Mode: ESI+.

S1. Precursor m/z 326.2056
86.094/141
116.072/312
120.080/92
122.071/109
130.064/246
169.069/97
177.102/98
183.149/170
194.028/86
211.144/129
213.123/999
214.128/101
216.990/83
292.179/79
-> Tentative composition C16H28N3O4+. Observed at 2.2 min.
Candidates for C16H27N3O4 [M+H]+, with the chance of each: Ile-Pro-Pro, CCC(C)C(N)C(=O)N1CCCC1C(=O)N1CCCC1C(=O)O, p=39%; Leu-Pro-Pro, CC(C)CC(N)C(=O)N1CCCC1C(=O)N1CCCC1C(=O)O, p=10%; something else, p=51%
Fragment ions: 120.080: C8H10N+; 122.071: C6H8N3+; 177.102: C10H13N2O+; 183.149: C10H19N2O+; 211.144: C11H19N2O2+; 213.123: C10H17N2O3+

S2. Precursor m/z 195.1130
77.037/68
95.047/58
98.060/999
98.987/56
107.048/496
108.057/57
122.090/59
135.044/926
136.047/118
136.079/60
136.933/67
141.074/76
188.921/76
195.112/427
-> The ion is C10H15N2O2+. This scan alone may not settle the call. Observed at 2.2 min.
Fragment ions: 98.060: C5H8NO+ loss of C5H7NO; 107.048: C7H7O+ loss of C3H8N2O; 135.044: C8H7O2+ loss of C2H8N2; 195.112: precursor

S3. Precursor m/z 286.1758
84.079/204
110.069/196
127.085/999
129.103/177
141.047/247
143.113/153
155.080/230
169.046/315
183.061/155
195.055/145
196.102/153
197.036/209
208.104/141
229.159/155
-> Tentative composition C13H24N3O4+. Much of the strong signal is not assigned to this ion. Observed at 2.2 min.

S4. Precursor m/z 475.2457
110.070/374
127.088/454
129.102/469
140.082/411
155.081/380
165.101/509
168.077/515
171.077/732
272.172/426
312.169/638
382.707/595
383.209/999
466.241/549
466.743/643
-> No confident formula. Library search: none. Observed at 2.2 min.

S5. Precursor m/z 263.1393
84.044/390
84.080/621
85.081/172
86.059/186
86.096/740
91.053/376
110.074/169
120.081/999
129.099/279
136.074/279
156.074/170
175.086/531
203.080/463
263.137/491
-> Tentatively Prolylyphenylalanine, O=C(O)C(Cc1ccccc1)NC(=O)C1CCCN1 or a related isomer (C14H18N2O3, [M+H]+). Observed at 2.3 min.
Candidates for C14H18N2O3 [M+H]+, with the chance of each: Prolylyphenylalanine, O=C(O)C(Cc1ccccc1)NC(=O)C1CCCN1, p=55%; something else, p=45%
Fragment ions: 84.044: C4H6NO+; 84.080: C5H10N+; 86.096: C5H12N+; 120.081: C8H10N+; 175.086: C10H11N2O+ loss of C4H8O2; 203.080: C11H11N2O2+ loss of C3H8O; 263.137: precursor

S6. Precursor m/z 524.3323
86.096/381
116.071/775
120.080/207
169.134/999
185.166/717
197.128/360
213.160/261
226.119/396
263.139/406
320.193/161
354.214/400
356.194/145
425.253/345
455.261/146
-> Low-mass fragments fit 169.134 C9H17N2O+, 120.080 C8H10N+, 116.071 C5H10NO2+, 86.096 C5H12N+. No confident formula. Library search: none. Observed at 2.5 min.

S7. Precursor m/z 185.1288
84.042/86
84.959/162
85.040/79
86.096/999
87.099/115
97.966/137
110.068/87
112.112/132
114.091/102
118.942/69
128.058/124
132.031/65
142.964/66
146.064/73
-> C9H17N2O2+; most likely C9H16N2O2 as [M+H]+. No structure assigned. Likely class: Carboxylic acids and derivatives. Observed at 2.5 min.
Fragment ions: 85.040: C3H5N2O+; 86.096: C5H12N+ loss of C4H5NO2; 112.112: C7H14N+ loss of C2H3NO2; 114.091: C6H12NO+ loss of C3H5NO

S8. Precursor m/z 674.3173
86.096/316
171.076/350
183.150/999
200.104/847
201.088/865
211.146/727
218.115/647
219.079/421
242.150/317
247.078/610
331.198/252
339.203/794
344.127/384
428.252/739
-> Low-mass fragments fit 86.096 C5H12N+. No confident formula. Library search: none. Observed at 2.5 min.

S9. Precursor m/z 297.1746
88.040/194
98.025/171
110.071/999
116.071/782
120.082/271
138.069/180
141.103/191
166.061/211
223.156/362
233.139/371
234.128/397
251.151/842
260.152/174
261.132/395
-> Low-mass fragments fit 141.103 C7H13N2O+, 88.040 C3H6NO2+. No confident formula. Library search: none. Observed at 2.5 min.

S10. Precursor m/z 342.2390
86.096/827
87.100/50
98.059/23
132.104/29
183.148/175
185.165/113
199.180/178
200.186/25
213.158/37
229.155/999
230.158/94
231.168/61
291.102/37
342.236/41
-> Tentatively diprotin A, CCC(C)C(N)C(=O)N1CCCC1C(=O)NC(C(=O)O)C(C)CC or a related isomer (C17H31N3O4, [M+H]+). Likely class: Carboxylic acids and derivatives. Observed at 2.6 min.
Candidates for C17H31N3O4 [M+H]+, with the chance of each: diprotin A, CCC(C)C(N)C(=O)N1CCCC1C(=O)NC(C(=O)O)C(C)CC, p=15%; something else, p=85%
Fragment ions: 86.096: C5H12N+; 183.148: C10H19N2O+; 185.165: C10H21N2O+; 199.180: C11H23N2O+; 229.155: C11H21N2O3+; 342.236: precursor

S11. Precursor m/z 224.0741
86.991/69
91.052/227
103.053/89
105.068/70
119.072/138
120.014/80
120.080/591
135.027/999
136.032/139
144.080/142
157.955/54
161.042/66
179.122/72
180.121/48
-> [M+H]+ of C11H13NO2S; best candidate, uncertain: 2-benzyl-1,3-thiazolidine-4-carboxylic acid, O=C(O)C1CSC(Cc2ccccc2)N1. Likely class: Carboxylic acids and derivatives. This scan alone may not settle the call. Observed at 2.6 min.
Candidates for C11H13NO2S [M+H]+, with the chance of each: 2-benzyl-1,3-thiazolidine-4-carboxylic acid, O=C(O)C1CSC(Cc2ccccc2)N1, p=62%; 2-(4-methylphenyl)-1,3-thiazolidine-4-carboxylic acid, Cc1ccc(C2NC(C(=O)O)CS2)cc1, p=4%; something else, p=34%
Fragment ions: 103.053: C8H7+; 120.080: C8H10N+; 135.027: C8H7S+ loss of C3H7NO2; 144.080: C10H10N+ loss of CH4O2S; 161.042: C10H9S+ loss of CH5NO2

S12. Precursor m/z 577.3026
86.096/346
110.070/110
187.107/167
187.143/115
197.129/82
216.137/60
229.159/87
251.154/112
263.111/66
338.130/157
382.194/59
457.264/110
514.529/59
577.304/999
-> Low-mass fragments fit 86.096 C5H12N+. No confident formula. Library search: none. Observed at 2.7 min.

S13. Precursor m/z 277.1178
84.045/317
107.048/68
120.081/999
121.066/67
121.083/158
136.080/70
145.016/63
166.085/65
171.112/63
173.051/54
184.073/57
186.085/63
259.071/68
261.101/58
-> Tentative composition C14H17N2O4+. Likely class: Carboxylic acids and derivatives. Observed at 2.7 min.
Fragment ions: 84.045: C4H6NO+; 120.081: C8H10N+; 166.085: C9H12NO2+

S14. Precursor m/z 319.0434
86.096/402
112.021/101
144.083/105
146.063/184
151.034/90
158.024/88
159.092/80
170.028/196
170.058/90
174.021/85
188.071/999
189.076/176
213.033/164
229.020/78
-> Tentative composition C11H15N2O5S2+. This scan alone may not settle the call. Observed at 2.7 min.

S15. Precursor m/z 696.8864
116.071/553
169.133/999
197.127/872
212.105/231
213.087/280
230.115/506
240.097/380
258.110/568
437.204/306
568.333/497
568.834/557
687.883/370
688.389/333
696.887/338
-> Low-mass fragments fit 116.071 C5H10NO2+. No confident formula. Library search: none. Observed at 2.7 min.

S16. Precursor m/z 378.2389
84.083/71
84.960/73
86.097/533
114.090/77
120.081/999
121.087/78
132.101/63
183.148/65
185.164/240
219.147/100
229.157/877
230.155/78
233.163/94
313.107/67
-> Tentatively Phe-Leu-Val, CC(C)CC(NC(=O)C(N)Cc1ccccc1)C(=O)NC(C(=O)O)C(C)C or a related isomer (C20H31N3O4, [M+H]+). Observed at 2.7 min.
Fragment ions: 86.097: C5H12N+; 120.081: C8H10N+; 132.101: C6H14NO2+; 183.148: C10H19N2O+; 185.164: C10H21N2O+; 229.157: C14H19N3+•; 230.155: C15H20NO+; 233.163: C14H21N2O+

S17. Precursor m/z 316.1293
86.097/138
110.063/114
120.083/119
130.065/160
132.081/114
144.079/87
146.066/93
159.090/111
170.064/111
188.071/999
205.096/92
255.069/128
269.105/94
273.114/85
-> The ion is C16H18N3O4+. Likely class: Carboxylic acids and derivatives. Observed at 2.7 min.
Candidates, with the chance of each: Golotimod, NC(CCC(=O)NC(Cc1c[nH]c2ccccc12)C(=O)O)C(=O)O as [M+H-H2O]+, p=30%; PyroGlu-Trp, O=C1CCC(C(=O)NC(Cc2c[nH]c3ccccc23)C(=O)O)N1 as [M+H]+, p=6%; something else, p=64%
Fragment ions: 86.097: C5H12N+; 130.065: C9H8N+; 132.081: C9H10N+; 188.071: C11H10NO2+; 205.096: C11H13N2O2+

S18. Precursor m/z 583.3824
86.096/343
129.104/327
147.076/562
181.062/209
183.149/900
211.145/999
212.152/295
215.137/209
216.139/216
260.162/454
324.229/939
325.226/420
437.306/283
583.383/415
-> Tentative composition C28H51N6O7+. Observed at 2.7 min.
Candidates for C28H50N6O7 [M+H]+, with the chance of each: CC(C)CC(N)C(=O)N1CCCC1C(=O)NC(CC(C)C)C(=O)NC(CC(C)C)C(=O)NC(CCC(N)=O)C(=O)O, p=7%; CC(C)CC(NC(=O)C(C)NC(=O)C(CC(C)C)NC(=O)C1CCCN1C(=O)C(CC(C)C)NC(=O)CN)C(=O)O, p=5%; CCC(C)C(NC(=O)C1CCCN1)C(=O)NC(C(=O)NC(CCC(N)=O)C(=O)NC(CC(C)C)C(=O)O)C(C)CC (in silico), p=4%; something else, p=84%
Fragment ions: 86.096: C5H12N+; 147.076: C5H11N2O3+; 181.062: C8H9N2O3+; 183.149: C10H19N2O+; 216.139: C14H18NO+; 324.229: C17H30N3O3+; 325.226: C18H31NO4+•; 437.306: C18H41N6O6+; 583.383: precursor

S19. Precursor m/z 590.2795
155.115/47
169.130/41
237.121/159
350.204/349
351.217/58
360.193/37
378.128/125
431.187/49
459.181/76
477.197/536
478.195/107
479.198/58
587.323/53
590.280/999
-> Tentative composition C26H41N5NaO9+. Observed at 2.8 min.
Fragment ions: 155.115: C6H16N2NaO+; 169.130: C7H18N2NaO+; 479.198: C21H32N2NaO9+; 590.280: precursor

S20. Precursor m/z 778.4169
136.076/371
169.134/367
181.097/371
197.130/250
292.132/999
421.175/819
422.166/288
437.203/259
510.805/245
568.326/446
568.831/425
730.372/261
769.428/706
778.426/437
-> Low-mass fragments fit 136.076 C8H10NO+. No confident formula. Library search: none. Observed at 2.8 min.

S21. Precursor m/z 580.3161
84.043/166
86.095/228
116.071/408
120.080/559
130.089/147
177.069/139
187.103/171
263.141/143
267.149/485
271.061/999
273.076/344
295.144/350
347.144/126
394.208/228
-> [M+Na]+ of C34H43N3O4; best candidate, uncertain: Cc1cc(CCCC(CC(=O)NO)C(=O)NC(C(=O)NC(C)c2ccccc2)C(C)(C)C)ccc1-c1ccccc1. Another ion of the same compound would help confirm this. Observed at 2.8 min.
Fragment ions: 84.043: C4H6NO+; 116.071: C5H10NO2+; 120.080: C8H10N+; 177.069: C14H9+; 263.141: C17H20NaO+; 267.149: C17H19N2O+; 271.061: C16H10NNaO2+•; 273.076: C16H12NNaO2+•; 394.208: C21H29N3NaO3+

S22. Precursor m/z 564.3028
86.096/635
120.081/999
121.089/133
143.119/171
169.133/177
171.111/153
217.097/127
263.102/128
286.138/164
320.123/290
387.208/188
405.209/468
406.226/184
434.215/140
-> Tentative composition C27H42N5O8+. Observed at 2.8 min.
Fragment ions: 86.096: C5H12N+; 120.081: C8H10N+; 121.089: C8H11N+•; 143.119: C7H15N2O+; 169.133: C9H17N2O+; 217.097: C12H13N2O2+; 263.102: C13H15N2O4+; 286.138: C12H20N3O5+; 320.123: C15H18N3O5+; 387.208: C25H27N2O2+; 405.209: C17H31N3O8+•; 406.226: C25H30N2O3+•; 434.215: C23H32NO7+

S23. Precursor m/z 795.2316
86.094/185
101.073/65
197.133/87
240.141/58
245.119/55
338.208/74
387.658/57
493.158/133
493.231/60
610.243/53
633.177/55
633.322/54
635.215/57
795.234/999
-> Precursor loses C6H10O5 to 633.177. No confident formula. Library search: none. Observed at 2.8 min.

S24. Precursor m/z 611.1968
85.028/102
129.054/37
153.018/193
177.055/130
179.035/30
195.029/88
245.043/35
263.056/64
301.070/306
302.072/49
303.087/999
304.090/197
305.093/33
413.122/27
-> Tentatively Hesperidin, COc1ccc(C2CC(=O)c3c(O)cc(OC4OC(COC5OC(C)C(O)C(O)C5O)C(O)C(O)C4O)cc3O2)cc1O or a related isomer (C28H34O15, [M+H]+). Likely class: Flavonoids. Observed at 2.8 min.
Candidates for C28H34O15 [M+H]+, with the chance of each: Hesperidin, COc1ccc(C2CC(=O)c3c(O)cc(OC4OC(COC5OC(C)C(O)C(O)C5O)C(O)C(O)C4O)cc3O2)cc1O, p=52%; Neohesperidin, COc1ccc(C2CC(=O)c3c(O)cc(OC4OC(CO)C(O)C(O)C4OC4OC(C)C(O)C(O)C4O)cc3O2)cc1O, p=15%; something else, p=33%
Fragment ions: 85.028: C4H5O2+; 153.018: C7H5O4+; 177.055: C10H9O3+; 195.029: C9H7O5+; 263.056: C13H11O6+; 301.070: C16H13O6+; 303.087: C16H15O6+

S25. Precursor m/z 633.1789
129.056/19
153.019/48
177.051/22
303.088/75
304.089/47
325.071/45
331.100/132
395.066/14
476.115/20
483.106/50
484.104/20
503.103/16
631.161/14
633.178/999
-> [M+Na]+ of C28H34O15; probably Hesperidin, COc1ccc(C2CC(=O)c3c(O)cc(OC4OC(COC5OC(C)C(O)C(O)C5O)C(O)C(O)C4O)cc3O2)cc1O or a near isomer. Likely class: Flavonoids. Observed at 2.9 min.
Candidates for C28H34O15 [M+Na]+, with the chance of each: Hesperidin, COc1ccc(C2CC(=O)c3c(O)cc(OC4OC(COC5OC(C)C(O)C(O)C5O)C(O)C(O)C4O)cc3O2)cc1O, p=29%; Neohesperidin, COc1ccc(C2CC(=O)c3c(O)cc(OC4OC(CO)C(O)C(O)C4OC4OC(C)C(O)C(O)C4O)cc3O2)cc1O, p=10%; COc1cc(C2CC(=O)c3c(O)cc(OC4OC(CO)C(O)C(O)C4OC4OC(C)C(O)C(O)C4O)cc3O2)ccc1O, p=4%; something else, p=57%
Fragment ions: 153.019: C7H5O4+; 177.051: C8H10NaO3+; 303.088: C16H15O6+; 304.089: C23H12O+•; 325.071: C18H13O6+; 633.178: precursor

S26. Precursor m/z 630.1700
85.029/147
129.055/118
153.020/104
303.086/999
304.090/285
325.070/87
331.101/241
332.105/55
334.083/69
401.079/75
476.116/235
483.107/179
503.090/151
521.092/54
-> Low-mass fragments fit 129.055 C6H9O3+, 85.029 C4H5O2+. No confident formula. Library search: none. Observed at 2.9 min.

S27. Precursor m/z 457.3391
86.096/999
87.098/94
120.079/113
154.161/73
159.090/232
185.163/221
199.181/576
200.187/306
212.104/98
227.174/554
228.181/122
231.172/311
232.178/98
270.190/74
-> Tentative composition C23H45N4O5+. Observed at 2.9 min.
Fragment ions: 86.096: C5H12N+; 199.181: C11H23N2O+; 231.172: C14H21N3+•

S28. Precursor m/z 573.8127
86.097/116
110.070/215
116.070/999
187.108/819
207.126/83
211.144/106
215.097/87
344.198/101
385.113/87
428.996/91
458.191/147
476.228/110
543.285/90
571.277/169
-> Low-mass fragments fit 116.070 C5H10NO2+, 86.097 C5H12N+. No confident formula. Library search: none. Observed at 2.9 min.

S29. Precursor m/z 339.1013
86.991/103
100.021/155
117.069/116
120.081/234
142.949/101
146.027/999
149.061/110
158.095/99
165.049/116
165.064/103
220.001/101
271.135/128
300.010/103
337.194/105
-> C15H19N2O5S+; most likely C15H18N2O5S as [M+H]+. No structure assigned. This scan alone may not settle the call. Observed at 2.9 min.
Fragment ions: 86.991: C3H3OS+; 100.021: C4H6NS+; 120.081: C8H10N+; 146.027: C5H8NO2S+; 149.061: C9H9O2+; 158.095: C11H12N+; 165.049: C8H9N2S+

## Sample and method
Species: Bacteroides eggerthii
MS platform: maXis
This injection: extract: methanol; time: 72 h anaerobic incubation; method: polar C18 reverse phase, positive ESI, maXis Q-ToF; strain: Bacteroides eggerthii 1_2_48FAA; medium: fecal culture medium with bile salts; material: bacterial culture
Study: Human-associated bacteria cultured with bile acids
